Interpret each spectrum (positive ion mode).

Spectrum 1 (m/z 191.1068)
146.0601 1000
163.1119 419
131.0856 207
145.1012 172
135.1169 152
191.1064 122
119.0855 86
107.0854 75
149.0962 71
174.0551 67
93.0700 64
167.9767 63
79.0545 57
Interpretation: Composition C12H15O2+; not identified further. Retention time: 159 s.

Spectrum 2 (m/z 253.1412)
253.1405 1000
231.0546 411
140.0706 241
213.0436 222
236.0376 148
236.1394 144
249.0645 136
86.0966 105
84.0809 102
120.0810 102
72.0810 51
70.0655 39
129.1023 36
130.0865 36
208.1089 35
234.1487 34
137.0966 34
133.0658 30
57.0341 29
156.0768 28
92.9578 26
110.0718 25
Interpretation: Fragments with one fitting formula: 156.0768 C6H10N3O2+, 130.0865 C6H12NO2+, 129.1023 C6H13N2O+, 120.0810 C8H10N+, 86.0966 C5H12N+, 84.0809 C5H10N+, 72.0810 C4H10N+, 70.0655 C4H8N+, 57.0341 C3H5O+. Retention time: 159 s.

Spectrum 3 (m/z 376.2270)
86.0966 1000 [C5H12N+]
199.1808 265 [C11H23N2O+]
84.0810 251 [C5H10N+]
120.0808 238 [C8H10N+]
72.0812 189 [C4H10N+]
116.0706 176 [C5H10NO2+]
70.0654 162 [C4H8N+]
132.1019 120 [C6H14NO2+]
227.1756 91 [C12H23N2O2+]
243.0871 87
110.0714 87 [C5H8N3+]
87.0998 84
130.0865 79 [C6H12NO2+]
233.1644 78 [C14H21N2O+]
114.0663 78 [C4H8N3O+]
129.1023 72 [C6H13N2O+]
118.0862 64 [C5H12NO2+]
216.0879 63
84.0444 60 [C4H6NO+]
376.2252 56 [precursor]
Interpretation: [M+H]+ of C17H33N3O4S; a weak lead is Leu-Ile-Met, CCC(C)C(NC(=O)C(N)CC(C)C)C(=O)NC(CCSC)C(=O)O or something close to it. Estimated probability 0.52. Retention time: 160 s.

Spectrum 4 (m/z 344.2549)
86.0966 1000 [C5H12N+]
199.1803 321 [C11H23N2O+]
70.0655 180 [C4H8N+]
72.0811 124 [C4H10N+]
227.1760 110 [C12H23N2O2+]
84.0810 104 [C5H10N+]
204.0657 89
130.0865 78 [C6H12NO2+]
140.0705 52 [C7H10NO2+]
116.0705 46 [C5H10NO2+]
110.0714 42 [C5H8N3+]
299.0903 40
Interpretation: [M+H]+ of C17H33N3O4; a weak lead is Leu-Ile-Val, CCC(C)C(NC(=O)C(N)CC(C)C)C(=O)NC(C(=O)O)C(C)C or something close to it. Estimated probability 0.51. Retention time: 161 s.
Structure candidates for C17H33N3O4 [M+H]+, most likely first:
Ile-Ile-Val, CCC(C)C(N)C(=O)NC(C(=O)NC(C(=O)O)C(C)C)C(C)CC 0.18
Leu-Ile-Val, CCC(C)C(NC(=O)C(N)CC(C)C)C(=O)NC(C(=O)O)C(C)C 0.07
Ile-Leu-Val, CCC(C)C(N)C(=O)NC(CC(C)C)C(=O)NC(C(=O)O)C(C)C 0.07
Leu-Leu-Val, CC(C)CC(N)C(=O)NC(CC(C)C)C(=O)NC(C(=O)O)C(C)C 0.05
something else 0.63

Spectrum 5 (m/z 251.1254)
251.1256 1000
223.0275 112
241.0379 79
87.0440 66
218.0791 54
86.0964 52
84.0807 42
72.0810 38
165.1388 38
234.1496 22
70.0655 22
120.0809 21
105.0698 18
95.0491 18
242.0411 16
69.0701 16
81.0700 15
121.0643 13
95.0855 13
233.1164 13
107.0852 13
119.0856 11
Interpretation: Fragments with one fitting formula: 120.0809 C8H10N+, 107.0852 C8H11+, 95.0855 C7H11+, 95.0491 C6H7O+, 87.0440 C4H7O2+, 86.0964 C5H12N+, 84.0807 C5H10N+, 81.0700 C6H9+, 72.0810 C4H10N+, 70.0655 C4H8N+, 69.0701 C5H9+. Retention time: 161 s.

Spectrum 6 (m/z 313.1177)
126.0550 1000 [C6H8NO2+]
313.1180 853 [precursor]
188.0707 397 [C11H10NO2+]
184.0605 328 [C8H10NO4+]
146.0602 250 [C9H8NO+]
138.0550 115 [C7H8NO2+]
86.0965 111
130.0652 86 [C9H8N+]
170.0599 86 [C11H8NO+]
70.0655 85 [C4H8N+]
84.0809 78 [C5H10N+]
130.0863 73
72.0810 61 [C4H10N+]
136.0394 57 [C7H6NO2+]
144.0807 54 [C10H10N+]
285.1007 45
Interpretation: Tentatively Calipyridone C, Cc1cc(O)cc(=O)n1C(Cc1c[nH]c2ccccc12)C(=O)O (C17H16N2O4, [M+H]+). Estimated probability 0.51. Retention time: 161 s.
Structure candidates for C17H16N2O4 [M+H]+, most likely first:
Calipyridone C, Cc1cc(O)cc(=O)n1C(Cc1c[nH]c2ccccc12)C(=O)O 0.51
2-(2,6-dihydroxyanilino)-3-(1H-indol-3-yl)propanoic acid, O=C(O)C(Cc1c[nH]c2ccccc12)Nc1c(O)cccc1O 0.03
something else 0.46

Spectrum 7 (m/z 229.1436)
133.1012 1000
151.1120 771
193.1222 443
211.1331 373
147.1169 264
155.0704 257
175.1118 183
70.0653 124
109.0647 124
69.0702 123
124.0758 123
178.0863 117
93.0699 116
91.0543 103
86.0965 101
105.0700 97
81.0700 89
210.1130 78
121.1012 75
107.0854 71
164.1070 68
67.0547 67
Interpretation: Precursor loses H2O to 211.1331, 2 H2O to 193.1222, 3 H2O to 175.1118. Fragments with one fitting formula: 164.1070 C10H14NO+, 155.0704 C8H11O3+, 151.1120 C10H15O+, 121.1012 C9H13+, 109.0647 C7H9O+, 107.0854 C8H11+, 93.0699 C7H9+, 86.0965 C5H12N+, 81.0700 C6H9+, 70.0653 C4H8N+, 69.0702 C5H9+, 67.0547 C5H7+. Retention time: 163 s.

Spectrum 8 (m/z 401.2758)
72.0811 1000 [C4H10N+]
86.0965 406 [C5H12N+]
171.1129 397 [C8H15N2O2+]
143.1180 365 [C7H15N2O+]
231.1703 281 [C11H23N2O3+]
70.0654 138 [C4H8N+]
185.1654 110 [C10H21N2O+]
84.0809 106 [C5H10N+]
136.0758 100 [C8H10NO+]
270.1814 74 [C13H24N3O3+]
225.1601 64 [C12H21N2O2+]
120.0807 53 [C8H10N+]
132.1022 51 [C6H14NO2+]
185.1284 51 [C9H17N2O2+]
189.1233 50 [C8H17N2O3+]
129.1026 48 [C6H13N2O+]
213.1602 45 [C11H21N2O2+]
55.0547 44 [C4H7+]
110.0712 40 [C5H8N3+]
Interpretation: [M+H]+ of C19H36N4O5; a weak lead is CCC(C)C(NC(=O)C(NC(=O)C(C)NC(=O)C(N)C(C)C)C(C)C)C(=O)O or something close to it. Estimated probability 0.51. Retention time: 163 s.
